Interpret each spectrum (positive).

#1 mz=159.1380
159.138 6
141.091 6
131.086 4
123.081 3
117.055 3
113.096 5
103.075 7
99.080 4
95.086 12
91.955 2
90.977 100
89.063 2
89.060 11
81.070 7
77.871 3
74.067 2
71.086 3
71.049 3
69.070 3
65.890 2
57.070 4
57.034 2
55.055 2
Fragments: 103.075 C5H11O2+, 95.086 C7H11+, 81.070 C6H9+. Likely formula C9H18O2 ([M+H]+, ion C9H19O2+). Much of the strong signal is not assigned to this ion. RT = 306 s

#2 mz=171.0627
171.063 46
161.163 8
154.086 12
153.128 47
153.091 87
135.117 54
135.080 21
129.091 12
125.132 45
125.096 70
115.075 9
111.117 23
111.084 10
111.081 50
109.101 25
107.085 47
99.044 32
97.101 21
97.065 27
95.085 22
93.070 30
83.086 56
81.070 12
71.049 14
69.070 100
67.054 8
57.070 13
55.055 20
Assigned ions: 99.044 C5H7O2+, 97.065 C6H9O+, 69.070 C5H9+. Likely formula C6H12O4 ([M+Na]+, ion C6H12NaO4+). RT = 308 s

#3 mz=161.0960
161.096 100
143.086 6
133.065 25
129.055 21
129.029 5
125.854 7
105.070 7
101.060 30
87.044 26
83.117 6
Precursor loses H2O to 143.086, C2H4 to 133.065. Ion formula probably C11H13O+. May be an in-source fragment. RT = 309 s

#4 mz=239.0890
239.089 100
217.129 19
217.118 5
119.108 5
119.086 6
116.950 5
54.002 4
Ion formula probably C10H16NaO5+. This ion alone may not settle the call. RT = 310 s

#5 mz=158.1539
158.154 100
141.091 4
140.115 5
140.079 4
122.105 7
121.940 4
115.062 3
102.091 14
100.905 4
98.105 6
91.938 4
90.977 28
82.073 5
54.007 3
Precursor loses C4H8 to 102.091. Ion formula probably C9H20NO+. A better scan would help confirm this. RT = 311 s

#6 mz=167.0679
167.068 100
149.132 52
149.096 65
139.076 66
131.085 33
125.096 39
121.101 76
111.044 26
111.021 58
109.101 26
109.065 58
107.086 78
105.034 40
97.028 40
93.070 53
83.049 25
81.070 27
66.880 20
Ion formula probably C7H12NaO3+. This ion alone may not settle the call. RT = 311 s

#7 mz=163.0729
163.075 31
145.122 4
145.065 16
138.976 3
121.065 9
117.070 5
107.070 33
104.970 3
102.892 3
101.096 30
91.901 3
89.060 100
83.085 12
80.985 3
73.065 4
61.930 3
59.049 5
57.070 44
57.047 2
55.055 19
Fragments: 145.065 C10H9O+, 55.055 C4H7+. Likely formula C10H10O2 ([M+H]+, ion C10H11O2+). RT = 312 s

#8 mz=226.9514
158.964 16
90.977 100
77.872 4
Likely inorganic or metal-containing ion. RT = 314 s

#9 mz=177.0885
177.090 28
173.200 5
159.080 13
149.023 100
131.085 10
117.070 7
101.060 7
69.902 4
Ion formula C9H14NaO2+; adduct and structure open. This ion alone may not settle the call. Much of the strong signal is not assigned to this ion. RT = 314 s

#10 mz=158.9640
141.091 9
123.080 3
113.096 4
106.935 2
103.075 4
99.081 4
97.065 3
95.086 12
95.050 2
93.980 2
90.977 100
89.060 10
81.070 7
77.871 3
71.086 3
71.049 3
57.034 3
No formula scored well. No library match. RT = 316 s

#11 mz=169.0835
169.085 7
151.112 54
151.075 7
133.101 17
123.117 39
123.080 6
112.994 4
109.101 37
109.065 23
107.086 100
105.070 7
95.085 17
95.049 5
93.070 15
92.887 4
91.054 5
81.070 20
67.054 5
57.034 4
Low-mass fragments fit 95.049 C6H7O+. No formula scored well. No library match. RT = 317 s

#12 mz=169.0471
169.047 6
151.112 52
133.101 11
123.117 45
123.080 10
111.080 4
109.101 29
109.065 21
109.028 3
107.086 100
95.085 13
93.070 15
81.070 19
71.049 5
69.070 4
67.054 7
Ion formula probably C6H10NaO4+. A better scan would help confirm this. Much of the strong signal is not assigned to this ion. RT = 318 s

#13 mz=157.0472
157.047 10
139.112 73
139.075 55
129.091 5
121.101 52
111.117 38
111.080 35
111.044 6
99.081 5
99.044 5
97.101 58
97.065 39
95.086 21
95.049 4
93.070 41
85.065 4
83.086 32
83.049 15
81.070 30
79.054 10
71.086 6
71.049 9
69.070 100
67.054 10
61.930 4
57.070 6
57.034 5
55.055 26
Fragments: 83.049 C5H7O+, 71.049 C4H7O+, 57.034 C3H5O+, 55.055 C4H7+. Ion formula probably C5H10NaO4+. Much of the strong signal is not assigned to this ion. RT = 319 s

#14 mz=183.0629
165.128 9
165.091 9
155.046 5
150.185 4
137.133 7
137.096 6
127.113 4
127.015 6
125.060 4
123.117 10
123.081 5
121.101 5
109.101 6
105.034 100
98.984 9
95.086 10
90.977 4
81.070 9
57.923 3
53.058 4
Fragments: 105.034 C7H5O+, 81.070 C6H9+. Ion formula probably C7H12NaO4+. RT = 319 s.
Candidates for C7H12O4 [M+Na]+, with the chance of each: 0.08 3,3-Dimethylglutaric acid, CC(C)(CC(=O)O)CC(=O)O; 0.06 2,2-dimethylglutaric acid, CC(C)(CCC(=O)O)C(=O)O; 0.86 other

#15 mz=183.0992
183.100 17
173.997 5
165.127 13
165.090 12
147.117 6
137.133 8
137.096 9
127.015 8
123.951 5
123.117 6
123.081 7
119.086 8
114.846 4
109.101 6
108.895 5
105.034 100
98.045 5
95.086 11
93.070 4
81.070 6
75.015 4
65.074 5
Main product ions: 123.081 C8H11O+, 109.101 C8H13+, 95.086 C7H11+, 81.070 C6H9+. Ion formula probably C8H16NaO3+. Much of the strong signal is not assigned to this ion. RT = 320 s

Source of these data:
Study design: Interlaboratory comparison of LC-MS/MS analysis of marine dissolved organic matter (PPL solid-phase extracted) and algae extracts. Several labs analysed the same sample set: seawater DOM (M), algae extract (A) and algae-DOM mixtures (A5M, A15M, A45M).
Run details: method: laboratory 24; run type: pooled QC
Data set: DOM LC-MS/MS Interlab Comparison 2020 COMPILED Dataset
